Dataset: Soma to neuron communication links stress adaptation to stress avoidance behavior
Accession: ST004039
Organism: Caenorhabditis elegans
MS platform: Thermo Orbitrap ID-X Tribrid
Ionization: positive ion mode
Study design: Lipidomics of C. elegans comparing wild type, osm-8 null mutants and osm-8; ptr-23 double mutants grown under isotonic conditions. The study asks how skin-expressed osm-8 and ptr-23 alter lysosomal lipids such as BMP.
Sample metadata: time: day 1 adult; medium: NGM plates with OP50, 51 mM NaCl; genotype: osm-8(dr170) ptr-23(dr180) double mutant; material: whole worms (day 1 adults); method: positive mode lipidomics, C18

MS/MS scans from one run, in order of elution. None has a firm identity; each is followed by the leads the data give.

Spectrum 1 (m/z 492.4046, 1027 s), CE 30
59.0603 17
60.0459 8
88.1120 17 C5H14N+
102.1276 100 C6H16N+
150.0822 8
Assignment: Tentative composition C30H54NO4+. Confidence 0.65. The spectrum may be mixed.

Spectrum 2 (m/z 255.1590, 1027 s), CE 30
111.0438 100 C6H7O2+
121.1002 96 C9H13+
123.8704 95
212.0109 83
Assignment: Tentative composition C14H23O4+. A better scan would help confirm this. Confidence 0.81. The spectrum may be mixed.

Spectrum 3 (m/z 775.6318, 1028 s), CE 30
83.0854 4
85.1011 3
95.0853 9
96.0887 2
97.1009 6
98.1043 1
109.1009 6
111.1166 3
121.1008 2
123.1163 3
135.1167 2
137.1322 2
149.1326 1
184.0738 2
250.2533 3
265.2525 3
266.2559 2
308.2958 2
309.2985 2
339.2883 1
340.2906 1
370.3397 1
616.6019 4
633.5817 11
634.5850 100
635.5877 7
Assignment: Tentative composition C43H88N2O7P+. The spectrum may be mixed.

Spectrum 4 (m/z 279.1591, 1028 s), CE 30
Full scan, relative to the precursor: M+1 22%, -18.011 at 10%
125.1912 5
149.0230 100 C8H5O3+
213.7296 4
253.7867 5
Assignment: [M+H]+ of C16H22O4; a weak lead is Dibutyl phthalate, CCCCOC(=O)c1ccccc1C(=O)OCCCC or something close to it. Class: Benzene and substituted derivatives. A better scan would help confirm this. Confidence 0.50.
Possible structures for C16H22O4 [M+H]+ (probability): Dibutyl phthalate, CCCCOC(=O)c1ccccc1C(=O)OCCCC 0.29; Diisobutyl phthalate, CC(C)COC(=O)c1ccccc1C(=O)OCC(C)C 0.08; Octyl hydrogen phthalate, CCCCCCCCOC(=O)c1ccccc1C(=O)O 0.06; other 0.57

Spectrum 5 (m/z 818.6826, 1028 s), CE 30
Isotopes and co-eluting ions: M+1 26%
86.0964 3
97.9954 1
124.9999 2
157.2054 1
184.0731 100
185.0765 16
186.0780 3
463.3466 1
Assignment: Likely the lipid PC O-38:2 (C46H90NO7P, [M+NH4]+). What was isolated is the M+1 isotope of that ion. Confidence 0.70.

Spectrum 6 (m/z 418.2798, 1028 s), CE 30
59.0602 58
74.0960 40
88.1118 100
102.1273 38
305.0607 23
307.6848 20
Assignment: Low-mass fragments fit 102.1273 C6H16N+, 88.1118 C5H14N+, 74.0960 C4H12N+, 59.0602 C2H7N2+. The spectrum may be mixed.

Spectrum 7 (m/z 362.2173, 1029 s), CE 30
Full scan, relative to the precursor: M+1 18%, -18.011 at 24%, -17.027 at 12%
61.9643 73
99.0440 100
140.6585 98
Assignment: Tentative composition C17H32NO7+. A better scan would help confirm this. Much of the strong signal is not assigned to this ion.

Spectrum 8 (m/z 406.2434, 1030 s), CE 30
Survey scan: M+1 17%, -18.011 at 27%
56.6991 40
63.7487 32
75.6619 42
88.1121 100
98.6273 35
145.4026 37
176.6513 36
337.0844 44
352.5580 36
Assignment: Tentative composition C19H36NO8+. A better scan would help confirm this. Much of the strong signal is not assigned to this ion.

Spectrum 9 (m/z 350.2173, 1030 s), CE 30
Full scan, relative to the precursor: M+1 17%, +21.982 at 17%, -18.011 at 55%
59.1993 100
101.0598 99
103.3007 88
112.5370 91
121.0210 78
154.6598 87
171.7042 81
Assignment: Tentative composition C16H32NO7+. This ion alone may not settle the call. Much of the strong signal is not assigned to this ion.

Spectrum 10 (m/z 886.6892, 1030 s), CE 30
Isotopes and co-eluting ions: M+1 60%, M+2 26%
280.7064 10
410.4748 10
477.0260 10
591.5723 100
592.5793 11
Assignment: Tentative composition C50H97NO9P+. A better scan would help confirm this.

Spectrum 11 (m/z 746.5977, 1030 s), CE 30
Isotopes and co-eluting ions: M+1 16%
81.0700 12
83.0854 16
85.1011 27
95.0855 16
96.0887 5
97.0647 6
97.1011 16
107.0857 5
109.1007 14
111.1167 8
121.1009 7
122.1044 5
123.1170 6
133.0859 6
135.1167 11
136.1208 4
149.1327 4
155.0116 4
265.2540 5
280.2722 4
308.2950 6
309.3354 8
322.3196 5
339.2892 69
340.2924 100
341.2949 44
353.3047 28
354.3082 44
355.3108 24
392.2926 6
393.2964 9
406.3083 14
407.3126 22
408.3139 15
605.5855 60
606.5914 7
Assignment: Low-mass fragments fit 135.1167 C10H15+, 133.0859 C6H13O3+, 123.1170 C9H15+, 121.1009 C9H13+, 111.1167 C8H15+, 109.1007 C8H13+, 107.0857 C8H11+, 97.1011 C7H13+, 97.0647 C6H9O+, 95.0855 C7H11+, 85.1011 C6H13+, 83.0854 C6H11+, 81.0700 C6H9+.

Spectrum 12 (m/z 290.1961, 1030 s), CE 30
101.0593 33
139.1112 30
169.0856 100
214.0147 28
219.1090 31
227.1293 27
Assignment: Tentative composition C14H28NO5+. A better scan would help confirm this. The spectrum may be mixed.

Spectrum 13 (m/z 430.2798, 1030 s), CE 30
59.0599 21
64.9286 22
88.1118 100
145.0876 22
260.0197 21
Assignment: Low-mass fragments fit 88.1118 C5H14N+, 59.0599 C2H7N2+. The spectrum may be mixed.

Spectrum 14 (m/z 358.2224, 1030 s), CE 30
55.0550 34 C4H7+
58.0545 32
88.1121 100 C5H14N+
102.1284 40 C6H16N+
Assignment: Tentative composition C18H32NO6+. This ion alone may not settle the call. Confidence 0.78. The spectrum may be mixed.

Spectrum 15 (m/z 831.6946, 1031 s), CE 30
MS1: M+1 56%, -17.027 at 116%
104.1068 2
124.9995 2
184.0733 100 C5H15NO4P+
185.0765 1
Assignment: C47H96N2O7P+; most likely C47H95N2O7P as [M+H]+. No structure assigned. Confidence 0.83.
